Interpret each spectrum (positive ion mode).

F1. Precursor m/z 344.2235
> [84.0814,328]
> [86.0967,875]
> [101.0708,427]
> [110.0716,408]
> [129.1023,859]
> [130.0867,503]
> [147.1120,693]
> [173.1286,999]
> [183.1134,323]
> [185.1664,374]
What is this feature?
By mass alone: 130.0867 C6H12NO2+, 129.1023 C6H13N2O+, 110.0716 C5H8N3+, 101.0708 C4H9N2O+, 86.0967 C5H12N+. Often a marker: 110.0716 (histidine immonium), 86.0967 (leucine or isoleucine immonium); isomers are possible. No formula scored well. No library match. Observed at 2.8 min.

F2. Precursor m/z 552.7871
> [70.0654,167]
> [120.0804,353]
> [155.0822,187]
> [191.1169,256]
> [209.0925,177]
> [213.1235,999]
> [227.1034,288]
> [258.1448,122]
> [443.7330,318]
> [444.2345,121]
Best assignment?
By mass alone: 120.0804 C8H10N+, 70.0654 C4H8N+. Often a marker: 120.0804 (phenylalanine immonium), 70.0654 (proline immonium); isomers are possible. No formula scored well. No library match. Observed at 2.9 min.

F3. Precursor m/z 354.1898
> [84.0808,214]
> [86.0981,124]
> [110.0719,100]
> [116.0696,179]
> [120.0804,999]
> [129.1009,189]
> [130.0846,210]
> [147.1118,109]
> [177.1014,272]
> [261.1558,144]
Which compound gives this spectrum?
By mass alone: 120.0804 C8H10N+, 84.0808 C5H10N+. Often a marker: 120.0804 (phenylalanine immonium), 84.0808 (lysine or pipecolate immonium); isomers are possible. No formula scored well. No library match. Observed at 2.9 min.

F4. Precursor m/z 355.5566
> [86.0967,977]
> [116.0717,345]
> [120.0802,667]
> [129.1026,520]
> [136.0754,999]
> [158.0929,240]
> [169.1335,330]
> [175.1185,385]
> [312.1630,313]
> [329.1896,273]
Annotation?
By mass alone: 136.0754 C8H10NO+, 129.1026 C6H13N2O+, 86.0967 C5H12N+. Often a marker: 136.0754 (tyrosine immonium), 86.0967 (leucine or isoleucine immonium); isomers are possible. No formula scored well. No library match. Observed at 3.0 min.

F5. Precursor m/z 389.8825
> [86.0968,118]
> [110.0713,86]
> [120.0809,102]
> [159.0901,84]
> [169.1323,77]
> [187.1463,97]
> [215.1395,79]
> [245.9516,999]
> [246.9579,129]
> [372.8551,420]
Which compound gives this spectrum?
Neutral losses: NH3 to 372.8551. By mass alone: 120.0809 C8H10N+, 110.0713 C5H8N3+, 86.0968 C5H12N+. No formula scored well. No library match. Observed at 3.0 min.

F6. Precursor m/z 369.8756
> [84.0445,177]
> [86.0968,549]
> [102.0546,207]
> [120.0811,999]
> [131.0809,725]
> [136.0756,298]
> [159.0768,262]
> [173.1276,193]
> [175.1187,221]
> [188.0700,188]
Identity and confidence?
By mass alone: 159.0768 C6H11N2O3+, 136.0756 C8H10NO+, 120.0811 C8H10N+, 102.0546 C4H8NO2+, 86.0968 C5H12N+, 84.0445 C4H6NO+. Often a marker: 136.0756 (tyrosine immonium), 120.0811 (phenylalanine immonium), 86.0968 (leucine or isoleucine immonium); isomers are possible. No formula scored well. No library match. Observed at 3.0 min.

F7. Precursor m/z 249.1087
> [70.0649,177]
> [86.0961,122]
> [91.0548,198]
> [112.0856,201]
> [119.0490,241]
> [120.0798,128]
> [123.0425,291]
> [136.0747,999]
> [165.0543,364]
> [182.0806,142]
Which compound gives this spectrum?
By mass alone: 91.0548 C7H7+, 86.0961 C5H12N+, 70.0649 C4H8N+. Often a marker: 91.0548 (benzyl or tropylium), 70.0649 (proline immonium); isomers are possible. No formula scored well. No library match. Observed at 3.1 min.

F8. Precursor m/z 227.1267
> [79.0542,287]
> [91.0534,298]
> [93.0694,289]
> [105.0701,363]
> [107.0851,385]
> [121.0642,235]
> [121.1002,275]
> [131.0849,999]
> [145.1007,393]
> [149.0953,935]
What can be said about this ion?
Tentatively 12-hydroxyjasmonic acid, O=C(O)CC1CCC(=O)C1CC=CCCO (C12H18O4, [M+H]+). Observed at 3.1 min.
Candidates for C12H18O4 [M+H]+, with the chance of each: 12-hydroxyjasmonic acid, O=C(O)CC1CCC(=O)C1CC=CCCO (54%); 4'-hydroxyjasmonic acid, CC(O)C=CCC1C(=O)CCC1CC(=O)O (7%); 8-hydroxyjasmonic acid, CCC=CC(O)C1C(=O)CCC1CC(=O)O (3%); none of these (36%)
Peak formulas, by exact mass: m/z 79.0542 C6H7+; m/z 91.0534 C7H7+; m/z 93.0694 C7H9+; m/z 105.0701 C8H9+; m/z 107.0851 C8H11+; m/z 121.0642 C8H9O+; m/z 131.0849 C10H11+ loss of C2H8O4; m/z 145.1007 C11H13+ loss of CH6O4; m/z 149.0953 C10H13O+ loss of C2H6O3

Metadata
Species: Acinonyx jubatus
MS platform: maXis
Method: C18 positive ESI maXis
Material: feces
Health: healthy
Time: DAY 102
Project: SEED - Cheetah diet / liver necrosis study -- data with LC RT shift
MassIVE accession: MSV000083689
